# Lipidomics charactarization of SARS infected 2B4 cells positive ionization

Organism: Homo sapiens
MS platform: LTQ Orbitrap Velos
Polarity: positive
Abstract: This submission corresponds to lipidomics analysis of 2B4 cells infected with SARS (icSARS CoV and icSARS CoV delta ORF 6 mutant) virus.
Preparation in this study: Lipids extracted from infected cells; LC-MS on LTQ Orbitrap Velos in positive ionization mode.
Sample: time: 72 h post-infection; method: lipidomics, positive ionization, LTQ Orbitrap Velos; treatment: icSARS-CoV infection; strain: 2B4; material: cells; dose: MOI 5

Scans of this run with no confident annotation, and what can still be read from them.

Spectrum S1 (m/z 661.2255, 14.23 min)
strong (>30%): 575.1717 [C35H27O8+ loss of CH10O4]
medium (5-30%): 148.9588 193.0011 235.0603 [C12H11O5+] 341.0484 427.1444 643.3447
weak (<5%): 495.1963
Best ion formula, uncertain: C36H37O12+. This scan alone may not settle the call. Confidence 0.70.
Ranked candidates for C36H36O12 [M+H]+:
CC1(C)COC(=O)c2ccccc2C(=O)OCCOC(=O)c2ccccc2C(=O)OCC(C)(C)COC(=O)c2ccccc2C(=O)OC1 (in silico) 0.10
none of these 0.90

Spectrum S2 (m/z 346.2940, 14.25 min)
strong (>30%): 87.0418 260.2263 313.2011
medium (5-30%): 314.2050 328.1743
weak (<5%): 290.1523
Best ion formula, uncertain: C19H40NO4+. This scan alone may not settle the call. Much of the strong signal is not assigned to this ion.

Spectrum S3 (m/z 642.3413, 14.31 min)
strong (>30%): 475.2715 [C30H37NO4+•]
medium (5-30%): 135.0150 173.0377 191.0514 321.1340 [C17H21O6+] 325.1596 [C24H21O+] 327.1729 [C24H23O+] 419.2341 457.2511 493.2643 589.3253 607.3438 624.3182 625.3514
weak (<5%): 189.0408 209.0573 339.1382 501.2579
Composition C39H48NO7+; not identified further. This scan alone may not settle the call. Confidence 0.95.

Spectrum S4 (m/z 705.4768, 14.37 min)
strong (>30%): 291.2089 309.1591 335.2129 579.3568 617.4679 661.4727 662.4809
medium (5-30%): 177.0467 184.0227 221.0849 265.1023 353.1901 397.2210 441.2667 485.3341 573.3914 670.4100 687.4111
Best ion formula, uncertain: C37H69O12+. This scan alone may not settle the call. Much of the strong signal is not assigned to this ion.

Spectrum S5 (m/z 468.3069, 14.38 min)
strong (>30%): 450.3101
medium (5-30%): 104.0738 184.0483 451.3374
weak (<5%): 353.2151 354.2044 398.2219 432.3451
Composition C22H47NO7P+; not identified further. This scan alone may not settle the call. Much of the strong signal is not assigned to this ion.

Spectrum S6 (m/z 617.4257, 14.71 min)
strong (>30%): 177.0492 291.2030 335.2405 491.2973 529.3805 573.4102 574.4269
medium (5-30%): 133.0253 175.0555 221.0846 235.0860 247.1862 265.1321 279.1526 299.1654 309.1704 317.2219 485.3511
Composition C33H61O10+; not identified further. This scan alone may not settle the call. Much of the strong signal is not assigned to this ion.

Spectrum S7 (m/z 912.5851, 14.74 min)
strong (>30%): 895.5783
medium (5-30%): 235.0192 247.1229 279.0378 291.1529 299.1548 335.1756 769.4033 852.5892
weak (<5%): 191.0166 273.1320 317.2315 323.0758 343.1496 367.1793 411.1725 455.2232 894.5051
Best ion formula, uncertain: C45H86NO17+. This scan alone may not settle the call.

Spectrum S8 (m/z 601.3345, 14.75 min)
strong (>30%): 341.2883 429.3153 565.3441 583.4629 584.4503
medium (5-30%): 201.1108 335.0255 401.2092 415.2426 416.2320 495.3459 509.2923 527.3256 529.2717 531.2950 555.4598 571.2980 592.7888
Best ion formula, uncertain: C27H54O12P+. This scan alone may not settle the call. Much of the strong signal is not assigned to this ion.

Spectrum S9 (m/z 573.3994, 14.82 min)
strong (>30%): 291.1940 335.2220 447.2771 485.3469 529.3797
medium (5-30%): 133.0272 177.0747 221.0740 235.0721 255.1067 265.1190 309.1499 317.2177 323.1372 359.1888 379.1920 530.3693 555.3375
Best ion formula, uncertain: C31H57O9+. This scan alone may not settle the call. Much of the strong signal is not assigned to this ion.

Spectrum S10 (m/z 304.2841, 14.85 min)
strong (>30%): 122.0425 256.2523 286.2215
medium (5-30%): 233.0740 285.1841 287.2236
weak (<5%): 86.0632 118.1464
Composition C17H38NO3+; not identified further. This scan alone may not settle the call. Much of the strong signal is not assigned to this ion.

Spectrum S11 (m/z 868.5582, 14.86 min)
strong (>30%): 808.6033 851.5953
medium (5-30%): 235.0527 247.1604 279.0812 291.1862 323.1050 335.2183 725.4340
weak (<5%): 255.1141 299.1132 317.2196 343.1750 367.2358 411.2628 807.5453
Composition C43H82NO16+; not identified further. This scan alone may not settle the call. Much of the strong signal is not assigned to this ion.

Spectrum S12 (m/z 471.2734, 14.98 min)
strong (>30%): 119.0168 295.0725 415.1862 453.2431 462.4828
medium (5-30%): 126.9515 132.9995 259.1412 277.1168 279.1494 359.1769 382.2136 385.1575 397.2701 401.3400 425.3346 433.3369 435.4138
Best ion formula, uncertain: C28H39O6+. This scan alone may not settle the call. Much of the strong signal is not assigned to this ion.

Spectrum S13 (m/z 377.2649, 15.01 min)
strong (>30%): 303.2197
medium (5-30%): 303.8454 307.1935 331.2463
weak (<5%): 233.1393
Best ion formula, uncertain: C21H38NaO4+. This scan alone may not settle the call. Much of the strong signal is not assigned to this ion.

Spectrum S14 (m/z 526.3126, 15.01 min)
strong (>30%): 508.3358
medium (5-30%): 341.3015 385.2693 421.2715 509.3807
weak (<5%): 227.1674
Best ion formula, uncertain: C24H49NO9P+. Much of the strong signal is not assigned to this ion.

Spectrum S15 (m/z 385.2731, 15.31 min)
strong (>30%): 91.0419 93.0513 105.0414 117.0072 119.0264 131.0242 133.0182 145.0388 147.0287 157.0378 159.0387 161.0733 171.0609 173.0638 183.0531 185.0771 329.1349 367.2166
Composition C25H37O3+; not identified further. This scan alone may not settle the call. Much of the strong signal is not assigned to this ion.

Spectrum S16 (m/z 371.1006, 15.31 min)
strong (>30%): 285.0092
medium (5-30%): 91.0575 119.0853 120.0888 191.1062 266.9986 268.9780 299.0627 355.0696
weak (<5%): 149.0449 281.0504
Likely siloxane background ion. This scan alone may not settle the call. Confidence 0.93.

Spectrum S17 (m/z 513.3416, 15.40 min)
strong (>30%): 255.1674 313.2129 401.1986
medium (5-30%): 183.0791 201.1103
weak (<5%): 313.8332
Best ion formula, uncertain: C28H49O8+. This scan alone may not settle the call. Much of the strong signal is not assigned to this ion.

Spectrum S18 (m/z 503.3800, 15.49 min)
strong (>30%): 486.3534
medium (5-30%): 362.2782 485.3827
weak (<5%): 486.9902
Neutral losses: NH3 to 486.3534. Tentative formulas, best first: C25H51N4O6+ (score 0.62, explains 71%); C28H52N2NaO4+ (score 0.16, explains 64%).

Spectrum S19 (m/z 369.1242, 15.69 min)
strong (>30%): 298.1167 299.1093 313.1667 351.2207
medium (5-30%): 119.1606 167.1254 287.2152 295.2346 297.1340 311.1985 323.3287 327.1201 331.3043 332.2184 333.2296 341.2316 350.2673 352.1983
Composition C21H22O4P+; not identified further. This scan alone may not settle the call. Much of the strong signal is not assigned to this ion.

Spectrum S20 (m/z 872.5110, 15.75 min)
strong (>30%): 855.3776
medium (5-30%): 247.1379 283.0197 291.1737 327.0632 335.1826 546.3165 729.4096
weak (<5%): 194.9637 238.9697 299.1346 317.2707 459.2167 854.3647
Best ion formula, uncertain: C48H74NO13+. This scan alone may not settle the call. Much of the strong signal is not assigned to this ion.

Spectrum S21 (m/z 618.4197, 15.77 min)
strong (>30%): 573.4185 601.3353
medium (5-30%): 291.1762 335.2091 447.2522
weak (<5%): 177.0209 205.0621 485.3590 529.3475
Composition C32H60NO10+; not identified further. This scan alone may not settle the call.

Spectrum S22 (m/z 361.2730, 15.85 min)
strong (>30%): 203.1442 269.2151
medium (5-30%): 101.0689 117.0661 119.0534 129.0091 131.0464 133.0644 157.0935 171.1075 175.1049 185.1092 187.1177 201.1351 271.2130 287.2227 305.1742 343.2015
Best ion formula, uncertain: C23H37O3+. Much of the strong signal is not assigned to this ion.

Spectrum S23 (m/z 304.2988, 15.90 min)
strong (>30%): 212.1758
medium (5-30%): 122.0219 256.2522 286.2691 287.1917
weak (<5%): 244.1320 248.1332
Composition C21H38N+; not identified further. This scan alone may not settle the call. Much of the strong signal is not assigned to this ion.

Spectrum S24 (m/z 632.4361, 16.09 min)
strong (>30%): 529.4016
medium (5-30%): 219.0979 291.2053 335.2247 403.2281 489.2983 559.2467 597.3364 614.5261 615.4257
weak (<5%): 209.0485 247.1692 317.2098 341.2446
Best ion formula, uncertain: C33H62NO10+. This scan alone may not settle the call.

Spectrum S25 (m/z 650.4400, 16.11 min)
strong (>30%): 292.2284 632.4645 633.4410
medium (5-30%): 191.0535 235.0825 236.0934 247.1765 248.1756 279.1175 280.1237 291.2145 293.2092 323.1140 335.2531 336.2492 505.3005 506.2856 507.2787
Best ion formula, uncertain: C40H60NO6+. This scan alone may not settle the call.
